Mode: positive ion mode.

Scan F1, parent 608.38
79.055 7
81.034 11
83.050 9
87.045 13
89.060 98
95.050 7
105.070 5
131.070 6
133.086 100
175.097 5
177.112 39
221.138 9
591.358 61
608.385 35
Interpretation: Fragments with one fitting formula: 105.070 C8H9+, 95.050 C6H7O+, 89.060 C4H9O2+, 87.045 C4H7O2+, 83.050 C5H7O+, 81.034 C5H5O+, 79.055 C6H7+. Possible markers: 89.060 (polyethylene glycol unit). RT 3.9 min.

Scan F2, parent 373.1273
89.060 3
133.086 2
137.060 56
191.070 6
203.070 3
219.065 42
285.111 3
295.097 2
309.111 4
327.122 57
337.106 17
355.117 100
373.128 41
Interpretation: Unassigned. RT 3.9 min.

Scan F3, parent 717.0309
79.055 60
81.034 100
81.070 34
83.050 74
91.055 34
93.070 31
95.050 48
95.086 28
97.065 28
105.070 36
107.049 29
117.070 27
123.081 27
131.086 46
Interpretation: Fragments with one fitting formula: 131.086 C10H11+, 123.081 C8H11O+, 117.070 C9H9+, 105.070 C8H9+, 95.086 C7H11+, 95.050 C6H7O+, 93.070 C7H9+, 91.055 C7H7+, 83.050 C5H7O+, 81.070 C6H9+, 81.034 C5H5O+, 79.055 C6H7+. Possible markers: 91.055 (benzyl or tropylium). RT 3.9 min.

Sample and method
Sample origin: Homo sapiens
Instrument: Q Exactive
Study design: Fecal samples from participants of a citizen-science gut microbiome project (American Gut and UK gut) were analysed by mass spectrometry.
Method: Q Exactive
Material: feces
Study: AMG SeedGrant
